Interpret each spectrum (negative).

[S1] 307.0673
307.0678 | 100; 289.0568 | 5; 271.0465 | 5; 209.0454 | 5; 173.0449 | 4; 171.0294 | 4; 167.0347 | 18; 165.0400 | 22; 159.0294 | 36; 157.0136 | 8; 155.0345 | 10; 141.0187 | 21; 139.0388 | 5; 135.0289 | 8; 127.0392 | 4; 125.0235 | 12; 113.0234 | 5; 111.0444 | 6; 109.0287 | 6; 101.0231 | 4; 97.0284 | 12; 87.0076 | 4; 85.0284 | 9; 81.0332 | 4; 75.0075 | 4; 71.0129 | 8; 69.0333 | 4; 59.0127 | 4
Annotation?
Ion formula probably C11H15O10-. Estimated probability 0.85. It comes off at 10.1 min.
Annotated peaks: 111.0444: C6H7O2- | 141.0187: C6H5O4- | 155.0345: C7H7O4- | 157.0136: C6H5O5- | 159.0294: C6H7O5- | 165.0400: C5H9O6- | 167.0347: C8H7O4- | 171.0294: C7H7O5- | 173.0449: C7H9O5- | 209.0454: C10H9O5- | 271.0465: C11H11O8- | 289.0568: C11H13O9- | 307.0678: C11H15O10- (precursor)

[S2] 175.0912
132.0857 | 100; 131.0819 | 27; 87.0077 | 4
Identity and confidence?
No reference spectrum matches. Formula candidates: C7H15N2OS- (score 0.09, explains 52%). Precursor loses HNCO to 132.0857. It comes off at 12.3 min.

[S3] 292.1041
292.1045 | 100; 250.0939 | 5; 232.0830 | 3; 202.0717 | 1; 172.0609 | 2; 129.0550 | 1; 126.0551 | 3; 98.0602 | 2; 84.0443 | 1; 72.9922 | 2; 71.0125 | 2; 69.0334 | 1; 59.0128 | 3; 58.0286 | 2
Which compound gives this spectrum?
Ion formula C11H18NO8-; adduct and structure open. It comes off at 9.8 min.

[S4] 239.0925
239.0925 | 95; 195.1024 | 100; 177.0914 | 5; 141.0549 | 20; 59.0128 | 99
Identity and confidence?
Ion formula probably C12H15O5-. This spectrum alone may not be enough to confirm it. It comes off at 8.7 min.

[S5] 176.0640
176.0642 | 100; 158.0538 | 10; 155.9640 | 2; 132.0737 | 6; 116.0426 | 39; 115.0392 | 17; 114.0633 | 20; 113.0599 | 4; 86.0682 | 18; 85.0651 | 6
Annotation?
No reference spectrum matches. No formula scored well. Precursor loses H2O to 158.0538, CO2 to 132.0737, C2H4O2 to 116.0426. It comes off at 9.6 min.

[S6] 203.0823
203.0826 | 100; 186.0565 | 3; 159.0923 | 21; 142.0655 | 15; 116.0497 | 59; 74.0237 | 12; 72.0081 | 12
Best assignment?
Ion formula probably C11H11N2O2-. This spectrum alone may not be enough to confirm it. It comes off at 8.3 min.

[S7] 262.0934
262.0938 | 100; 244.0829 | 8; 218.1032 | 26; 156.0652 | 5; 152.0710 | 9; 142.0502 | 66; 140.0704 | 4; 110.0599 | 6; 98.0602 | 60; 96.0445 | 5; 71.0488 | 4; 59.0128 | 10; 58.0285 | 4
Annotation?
Ion formula probably C10H16NO7-. This ion alone may not settle the call. It comes off at 10.0 min.

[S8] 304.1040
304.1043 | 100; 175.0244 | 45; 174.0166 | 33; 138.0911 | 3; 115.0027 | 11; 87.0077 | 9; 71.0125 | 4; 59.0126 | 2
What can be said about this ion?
Ion formula probably C12H18NO8-. Estimated probability 0.54. It comes off at 9.4 min.
Annotated peaks: 174.0166: C6H6O6-• | 175.0244: C6H7O6- | 304.1043: C12H18NO8- (precursor)
Possible structures for C12H19NO8 [M-H]- (probability): CCCC=CNC(=O)OC1OC(C(=O)O)C(O)C(O)C1O (0.13) | other (0.87)

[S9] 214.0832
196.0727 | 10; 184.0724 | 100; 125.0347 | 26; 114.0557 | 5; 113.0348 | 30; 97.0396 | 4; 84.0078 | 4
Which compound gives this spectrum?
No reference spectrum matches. No formula scored well. Precursor loses H2O to 196.0727, CH2O to 184.0724. It comes off at 8.4 min.

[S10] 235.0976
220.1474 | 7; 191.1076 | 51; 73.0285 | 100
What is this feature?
Ion formula C13H15O4-; adduct and structure open. It comes off at 8.1 min.

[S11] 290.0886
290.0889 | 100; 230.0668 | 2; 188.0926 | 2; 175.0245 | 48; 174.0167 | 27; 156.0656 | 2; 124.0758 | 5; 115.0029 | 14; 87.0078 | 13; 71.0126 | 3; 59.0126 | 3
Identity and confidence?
Ion C11H16NO8-, likely [M-H]- of C11H17NO8; structure open. Estimated probability 0.80. It comes off at 10.5 min.
Annotated peaks: 174.0167: C6H6O6-• | 175.0245: C6H7O6- | 188.0926: C8H14NO4- | 230.0668: C9H12NO6- | 290.0889: C11H16NO8- (precursor)
Possible structures for C11H17NO8 [M-H]- (probability): 5-N-Acetyl-2-deoxy-2,3-didehydro-neuraminic acid, CC(=O)NC1C(O)C=C(C(=O)O)OC1C(O)C(O)CO (0.30) | CC(=O)NC1C=C(C(=O)O)OC(C(O)C(O)CO)C1O (0.06) | N-acetyl-2,7-anhydro-alpha-neuraminic acid, CC(=O)NC1C(O)CC2(C(=O)O)OC(C(O)CO)C1O2 (0.05) | other (0.59)

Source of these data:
Sample origin: Homo sapiens
Acquired on: Thermo Q Exactive HF hybrid Orbitrap
Preparation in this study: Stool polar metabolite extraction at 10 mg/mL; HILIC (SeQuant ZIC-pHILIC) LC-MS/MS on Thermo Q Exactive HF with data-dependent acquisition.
Material: feces
Time: infancy
Clinical group: not peanut allergic (tolerant)
Sample: allergic infant: Tolerant infant; chromatography: HILIC; SeQuant ZIC-pHILIC (150 x 2.1 mm,5um)
Project: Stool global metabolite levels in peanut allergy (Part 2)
